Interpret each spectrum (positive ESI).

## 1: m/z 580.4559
163.111, 20 C11H15O+
190.120, 33
192.136, 29
218.113, 20
220.096, 30 C12H14NO3+
236.126, 30 C13H18NO3+
262.108, 38 C14H16NO4+
263.108, 17
264.120, 100
265.123, 20
Identity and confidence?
Ion formula probably C34H62NO6+. Another ion of the same compound would help confirm this. Confidence 0.68. Observed at 533 s.

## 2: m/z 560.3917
95.085, 14 C7H11+
177.083, 10
181.119, 17 C9H18NaO2+
236.125, 17 C11H19NNaO3+
446.262, 11
448.267, 18 C23H39NNaO6+ (C8H16 lost)
449.271, 12
500.372, 9
558.379, 15
560.390, 100 precursor
Identity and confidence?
Likely formula C31H55NO6 ([M+Na]+, ion C31H55NNaO6+). A better scan would help confirm this. Confidence 0.78. Observed at 500 s.

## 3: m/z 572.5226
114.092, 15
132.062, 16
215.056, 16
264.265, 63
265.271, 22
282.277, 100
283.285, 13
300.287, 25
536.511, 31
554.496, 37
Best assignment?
Ion formula probably C34H70NO5+. Observed at 555 s.

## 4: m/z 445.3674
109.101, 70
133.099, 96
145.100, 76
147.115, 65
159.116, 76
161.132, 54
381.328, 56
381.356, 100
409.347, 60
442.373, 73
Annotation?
The ion is C29H49O3+. Much of the strong signal is not assigned to this ion. Observed at 491 s.

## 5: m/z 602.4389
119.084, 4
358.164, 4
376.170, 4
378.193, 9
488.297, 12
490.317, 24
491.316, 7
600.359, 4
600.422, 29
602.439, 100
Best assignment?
Ion formula probably C34H61NNaO6+. A better scan would help confirm this. Observed at 532 s.

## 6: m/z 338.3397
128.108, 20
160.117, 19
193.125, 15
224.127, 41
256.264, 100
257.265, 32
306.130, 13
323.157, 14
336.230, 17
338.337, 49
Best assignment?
The ion is C22H44NO+. A better scan would help confirm this. Much of the strong signal is not assigned to this ion. Observed at 531 s.

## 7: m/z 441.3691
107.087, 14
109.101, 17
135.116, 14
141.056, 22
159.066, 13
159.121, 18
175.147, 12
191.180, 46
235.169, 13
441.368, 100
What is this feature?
Low-mass fragments fit 109.101 C8H13+, 107.087 C8H11+. Formula: undetermined. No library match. Observed at 493 s.

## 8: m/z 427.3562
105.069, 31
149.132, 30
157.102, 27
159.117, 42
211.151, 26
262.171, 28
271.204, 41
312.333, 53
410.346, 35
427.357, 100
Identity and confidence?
Ion formula probably C29H47O2+. Much of the strong signal is not assigned to this ion. Observed at 512 s.

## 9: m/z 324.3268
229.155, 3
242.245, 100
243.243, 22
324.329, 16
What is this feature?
The ion is C21H42NO+. A better scan would help confirm this. Much of the strong signal is not assigned to this ion. Observed at 480 s.

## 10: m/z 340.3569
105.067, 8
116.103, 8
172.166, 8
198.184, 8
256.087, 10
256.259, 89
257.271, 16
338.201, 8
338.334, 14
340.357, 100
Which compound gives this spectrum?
Ion formula probably C22H46NO+. A better scan would help confirm this. Observed at 546 s.

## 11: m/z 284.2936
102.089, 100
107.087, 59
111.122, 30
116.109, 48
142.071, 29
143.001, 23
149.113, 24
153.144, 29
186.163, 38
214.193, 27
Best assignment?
Formula: undetermined. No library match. Observed at 469 s.

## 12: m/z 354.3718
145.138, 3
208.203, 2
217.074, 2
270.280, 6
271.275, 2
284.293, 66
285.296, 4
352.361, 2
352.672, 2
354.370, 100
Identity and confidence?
Tentative formulas, best first: C23H48NO+, score 0.47. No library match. Observed at 525 s.

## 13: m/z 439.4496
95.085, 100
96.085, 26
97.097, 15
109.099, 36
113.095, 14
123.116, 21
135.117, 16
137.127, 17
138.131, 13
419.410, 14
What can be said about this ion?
Low-mass fragments fit 135.117 C10H15+. Formula: undetermined. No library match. Observed at 542 s.

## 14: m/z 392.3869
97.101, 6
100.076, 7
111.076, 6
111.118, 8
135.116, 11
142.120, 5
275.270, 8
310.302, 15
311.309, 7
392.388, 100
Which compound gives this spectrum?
The ion is C26H50NO+. A better scan would help confirm this. Observed at 536 s.

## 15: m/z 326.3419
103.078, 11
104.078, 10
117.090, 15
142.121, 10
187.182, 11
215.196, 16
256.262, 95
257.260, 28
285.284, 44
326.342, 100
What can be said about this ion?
Ion formula probably C21H44NO+. Observed at 495 s.

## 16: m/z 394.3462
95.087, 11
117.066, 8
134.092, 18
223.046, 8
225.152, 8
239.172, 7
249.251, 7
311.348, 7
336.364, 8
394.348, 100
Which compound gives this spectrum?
The ion is C28H44N+. A better scan would help confirm this. Observed at 545 s.

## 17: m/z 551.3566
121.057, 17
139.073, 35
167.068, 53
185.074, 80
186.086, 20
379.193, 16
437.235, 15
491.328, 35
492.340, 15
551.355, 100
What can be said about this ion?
Ion formula probably C29H52NaO8+. A better scan would help confirm this. Observed at 491 s.

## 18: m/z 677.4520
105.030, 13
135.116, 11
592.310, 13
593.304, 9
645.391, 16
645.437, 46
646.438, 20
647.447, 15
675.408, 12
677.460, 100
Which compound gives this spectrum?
Formula: undetermined. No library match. Observed at 485 s.

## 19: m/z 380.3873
298.310, 100 C19H40NO+ (C6H10 lost)
299.315, 21
380.389, 22 precursor
What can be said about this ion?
Likely formula C25H49NO ([M+H]+, ion C25H50NO+). Confidence 0.74. Observed at 544 s.

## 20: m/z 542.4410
133.102, 20 C10H13+
140.071, 100 C7H10NO2+
153.096, 15
158.082, 78 C7H12NO3+
176.090, 28
298.155, 17
315.191, 20
524.430, 37 C31H58NO5+ (H2O lost)
525.418, 16 C31H57O6+ (NH3 lost)
542.441, 38 precursor
Identity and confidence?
Ion formula probably C31H60NO6+. Confidence 0.62. Observed at 514 s.

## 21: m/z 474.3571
160.112, 38 C11H14N+
206.118, 23 C12H16NO2+
250.107, 15 C13H16NO4+
288.230, 79
289.237, 11 C16H33O4+ (C13H15N lost)
308.210, 11
316.225, 15 C20H30NO2+ (C9H18O2 lost)
317.228, 10
362.231, 100 C21H32NO4+ (C8H16 lost)
363.237, 19
Best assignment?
Ion formula probably C29H48NO4+. Likely class: Piperidines. Confidence 0.81. Observed at 533 s.

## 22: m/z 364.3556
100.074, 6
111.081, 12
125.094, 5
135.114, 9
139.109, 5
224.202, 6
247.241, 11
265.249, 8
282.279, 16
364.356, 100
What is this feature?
Tentative formulas, best first: C24H46NO+, score 0.53. If right, neutral C24H45NO, [M+H]+. Assuming C24H46NO+: peaks explained: 282.279 C18H36NO+, 247.241 C18H31+, 224.202 C14H26NO+, 111.081 C7H11O+, 100.074 C5H10NO+. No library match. Observed at 503 s.

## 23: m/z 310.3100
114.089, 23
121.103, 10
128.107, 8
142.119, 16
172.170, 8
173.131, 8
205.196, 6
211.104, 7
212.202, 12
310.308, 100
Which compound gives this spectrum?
Ion formula probably C20H40NO+. A better scan would help confirm this. Observed at 492 s.

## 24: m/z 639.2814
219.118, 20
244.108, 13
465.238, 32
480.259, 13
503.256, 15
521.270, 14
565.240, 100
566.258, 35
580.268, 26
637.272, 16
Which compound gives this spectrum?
Formula: undetermined. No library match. Observed at 466 s.

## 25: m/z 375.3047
157.099, 49
195.118, 60 C15H15+ (C13H24 lost)
209.133, 51 C16H17+ (C12H22 lost)
223.151, 47
234.145, 28
235.147, 81 C18H19+ (C10H20 lost)
249.168, 61
250.171, 70
251.179, 48 C19H23+ (C9H16 lost)
375.305, 100 precursor
What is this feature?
Ion formula probably C28H39+. A better scan would help confirm this. Confidence 0.76. Observed at 479 s.

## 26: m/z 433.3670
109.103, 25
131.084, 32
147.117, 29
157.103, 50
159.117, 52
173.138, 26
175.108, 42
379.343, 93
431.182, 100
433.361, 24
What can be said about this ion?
Ion formula probably C28H49O3+. Much of the strong signal is not assigned to this ion. Observed at 513 s.

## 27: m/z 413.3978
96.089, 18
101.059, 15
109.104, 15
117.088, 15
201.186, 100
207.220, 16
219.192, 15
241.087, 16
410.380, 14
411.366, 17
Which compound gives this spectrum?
Ion formula probably C26H53O3+. Much of the strong signal is not assigned to this ion. Observed at 549 s.

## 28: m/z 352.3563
199.962, 4
270.277, 100 C17H36NO+ (C6H10 lost)
271.277, 15
Best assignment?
Likely formula C23H45NO ([M+H]+, ion C23H46NO+). Confidence 0.89. Observed at 512 s.
Structure candidates for C23H45NO [M+H]+, most likely first: N-cyclohexylheptadecanamide, CCCCCCCCCCCCCCCCC(=O)NC1CCCCC1 0.25; CCCCCCCCCCCCCCCC(=O)N(C)C1CCCCC1 (in silico) 0.04; other 0.71

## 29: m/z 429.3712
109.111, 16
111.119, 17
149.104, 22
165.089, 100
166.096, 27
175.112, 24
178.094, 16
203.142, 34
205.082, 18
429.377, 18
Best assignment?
Ion formula probably C29H49O2+. Much of the strong signal is not assigned to this ion. Observed at 552 s.

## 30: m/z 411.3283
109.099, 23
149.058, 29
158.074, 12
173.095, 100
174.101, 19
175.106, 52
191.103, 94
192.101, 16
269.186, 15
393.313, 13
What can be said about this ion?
Ion formula probably C28H43O2+. Much of the strong signal is not assigned to this ion. Observed at 468 s.

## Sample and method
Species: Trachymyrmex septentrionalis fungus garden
Instrument: maXis
Study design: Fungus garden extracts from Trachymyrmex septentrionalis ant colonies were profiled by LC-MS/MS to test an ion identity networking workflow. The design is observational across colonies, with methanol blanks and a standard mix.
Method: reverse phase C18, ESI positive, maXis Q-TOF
Extract: dichloromethane-methanol 2:1
Material: fungus garden
Latitude and longitude as deposited: 34.92 N, 79.35 W
Title: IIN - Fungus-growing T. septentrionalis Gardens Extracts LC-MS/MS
